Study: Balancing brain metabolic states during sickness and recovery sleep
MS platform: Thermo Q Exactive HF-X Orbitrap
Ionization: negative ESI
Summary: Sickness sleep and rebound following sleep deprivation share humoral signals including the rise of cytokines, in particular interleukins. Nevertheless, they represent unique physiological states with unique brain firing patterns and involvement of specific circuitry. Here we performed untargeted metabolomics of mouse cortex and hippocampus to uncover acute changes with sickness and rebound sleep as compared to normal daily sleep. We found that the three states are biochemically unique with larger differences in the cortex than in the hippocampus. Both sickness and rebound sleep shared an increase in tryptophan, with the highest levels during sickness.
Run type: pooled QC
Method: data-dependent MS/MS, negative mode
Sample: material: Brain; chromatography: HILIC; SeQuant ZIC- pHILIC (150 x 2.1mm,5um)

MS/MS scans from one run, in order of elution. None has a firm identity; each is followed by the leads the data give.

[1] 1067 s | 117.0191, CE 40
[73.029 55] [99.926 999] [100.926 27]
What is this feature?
Ion formula C4H5O4-; adduct and structure open. The spectrum may be mixed.

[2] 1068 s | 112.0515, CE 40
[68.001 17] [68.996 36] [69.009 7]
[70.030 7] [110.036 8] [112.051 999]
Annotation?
Ion formula C4H6N3O-; adduct and structure open.

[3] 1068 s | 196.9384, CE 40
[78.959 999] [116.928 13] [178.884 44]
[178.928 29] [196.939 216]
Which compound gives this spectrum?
[M+Na-2H]- of CH6O6P2, probably Medronic acid, O=P(O)(O)CP(=O)(O)O. Likely class: Organic phosphonic acids and derivatives. Another ion of the same compound would help confirm this.
Fragment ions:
- 196.939 CH4NaO6P2- precursor
- 78.959 O3P- metaphosphate

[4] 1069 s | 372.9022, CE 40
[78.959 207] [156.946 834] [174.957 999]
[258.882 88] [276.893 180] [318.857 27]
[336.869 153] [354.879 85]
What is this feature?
Reads as inorganic or metal-containing ion.

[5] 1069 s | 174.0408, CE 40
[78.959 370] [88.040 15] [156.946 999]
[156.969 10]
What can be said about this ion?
Best ion formula, uncertain: C6H8NO5-. Much of the strong signal is not assigned to this ion.

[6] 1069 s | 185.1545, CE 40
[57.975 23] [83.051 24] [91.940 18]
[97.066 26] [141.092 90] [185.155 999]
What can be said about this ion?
C11H21O2-; most likely C11H22O2 as [M-H]-. No structure assigned.
Fragment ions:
- 185.155 C11H21O2- precursor
- 141.092 C8H13O2- (loss of C3H8)
- 97.066 C6H9O- (loss of C5H12O)
- 83.051 C5H7O- (loss of C6H14O)

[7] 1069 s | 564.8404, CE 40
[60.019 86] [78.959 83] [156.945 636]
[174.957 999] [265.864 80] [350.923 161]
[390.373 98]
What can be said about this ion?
Reads as inorganic or metal-containing ion.

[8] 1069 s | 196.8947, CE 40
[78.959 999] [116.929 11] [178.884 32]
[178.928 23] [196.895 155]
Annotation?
Reads as inorganic or metal-containing ion. The spectrum may be mixed.

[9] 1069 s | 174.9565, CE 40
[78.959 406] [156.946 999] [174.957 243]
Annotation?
[M-H]- of CH6O6P2, probably Medronic acid, O=P(O)(O)CP(=O)(O)O.
Ranked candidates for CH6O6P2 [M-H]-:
- 0.81 Medronic acid, O=P(O)(O)CP(=O)(O)O
- 0.19 other
Fragment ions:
- 174.957 CH5O6P2- precursor
- 156.946 CH3O5P2- (loss of H2O)
- 78.959 O3P- metaphosphate

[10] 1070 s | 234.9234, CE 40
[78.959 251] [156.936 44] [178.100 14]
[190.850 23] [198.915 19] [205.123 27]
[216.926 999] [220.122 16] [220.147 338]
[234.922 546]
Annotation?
Reads as inorganic or metal-containing ion. The spectrum may be mixed.

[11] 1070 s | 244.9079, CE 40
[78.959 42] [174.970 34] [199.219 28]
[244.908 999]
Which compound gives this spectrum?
Best ion formula, uncertain: C8Cl3N2O-.

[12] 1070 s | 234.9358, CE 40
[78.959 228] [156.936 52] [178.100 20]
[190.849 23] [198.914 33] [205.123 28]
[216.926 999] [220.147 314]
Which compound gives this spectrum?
Reads as inorganic or metal-containing ion.

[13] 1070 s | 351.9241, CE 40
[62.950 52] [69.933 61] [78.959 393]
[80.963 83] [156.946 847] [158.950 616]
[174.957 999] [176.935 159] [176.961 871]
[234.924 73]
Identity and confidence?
Reads as inorganic or metal-containing ion.

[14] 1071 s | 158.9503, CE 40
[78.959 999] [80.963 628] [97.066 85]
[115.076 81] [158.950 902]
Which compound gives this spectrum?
Reads as inorganic or metal-containing ion. The spectrum may be mixed.

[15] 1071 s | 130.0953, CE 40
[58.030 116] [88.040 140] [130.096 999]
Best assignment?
Ion formula C7H13O2-; adduct and structure open. The selected precursor is its M+1 isotope peak.

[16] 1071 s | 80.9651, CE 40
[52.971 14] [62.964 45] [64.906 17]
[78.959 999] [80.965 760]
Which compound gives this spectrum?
Reads as inorganic or metal-containing ion.

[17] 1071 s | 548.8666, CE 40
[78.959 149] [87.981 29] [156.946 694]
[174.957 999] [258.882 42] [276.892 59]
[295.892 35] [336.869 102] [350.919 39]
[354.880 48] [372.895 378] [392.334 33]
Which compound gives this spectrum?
Reads as inorganic or metal-containing ion.

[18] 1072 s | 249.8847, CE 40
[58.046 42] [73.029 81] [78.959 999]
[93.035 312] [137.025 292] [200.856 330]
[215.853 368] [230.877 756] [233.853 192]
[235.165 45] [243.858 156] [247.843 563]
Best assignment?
Reads as inorganic or metal-containing ion.

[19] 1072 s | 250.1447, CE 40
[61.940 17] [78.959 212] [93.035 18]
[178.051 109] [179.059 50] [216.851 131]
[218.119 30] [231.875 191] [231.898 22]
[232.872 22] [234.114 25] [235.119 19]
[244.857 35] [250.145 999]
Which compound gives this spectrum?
By mass alone: 93.035 C6H5O-. Formula: undetermined. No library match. The spectrum may be mixed.

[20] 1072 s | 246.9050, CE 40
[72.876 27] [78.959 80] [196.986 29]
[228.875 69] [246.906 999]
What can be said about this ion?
Reads as inorganic or metal-containing ion.

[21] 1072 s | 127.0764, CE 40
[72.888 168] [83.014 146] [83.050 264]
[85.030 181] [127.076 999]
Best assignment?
C7H11O2-; most likely C7H12O2 as [M-H]-. No structure assigned. The spectrum may be mixed.
Ranked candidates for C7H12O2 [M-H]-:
- 0.18 2-heptenoic acid, CCCCC=CC(=O)O
- 0.12 Cyclohexanecarboxylic acid, O=C(O)C1CCCCC1
- 0.09 2-ethyl-3-methylcyclopropane-1-carboxylic acid, CCC1C(C)C1C(=O)O
- 0.61 other
Fragment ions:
- 127.076 C7H11O2- precursor
- 85.030 C4H5O2- (loss of C3H6)
- 83.050 C5H7O- (loss of C2H4O)
- 83.014 C4H3O2- (loss of C3H8)

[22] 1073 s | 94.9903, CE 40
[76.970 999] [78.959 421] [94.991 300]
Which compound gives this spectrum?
Best ion formula, uncertain: CH4O3P-. Much of the strong signal is not assigned to this ion. The spectrum may be mixed.

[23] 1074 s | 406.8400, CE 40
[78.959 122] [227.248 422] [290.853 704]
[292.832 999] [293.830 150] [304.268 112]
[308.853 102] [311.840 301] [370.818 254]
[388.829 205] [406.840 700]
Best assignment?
Reads as inorganic or metal-containing ion.

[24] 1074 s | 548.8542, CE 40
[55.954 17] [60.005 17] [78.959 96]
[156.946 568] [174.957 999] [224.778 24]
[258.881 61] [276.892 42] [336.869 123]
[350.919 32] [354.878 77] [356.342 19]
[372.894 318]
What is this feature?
Reads as inorganic or metal-containing ion. The spectrum may be mixed.

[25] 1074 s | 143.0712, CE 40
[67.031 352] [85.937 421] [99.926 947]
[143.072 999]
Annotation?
Ion formula C7H11O3-; adduct and structure open. The spectrum may be mixed.
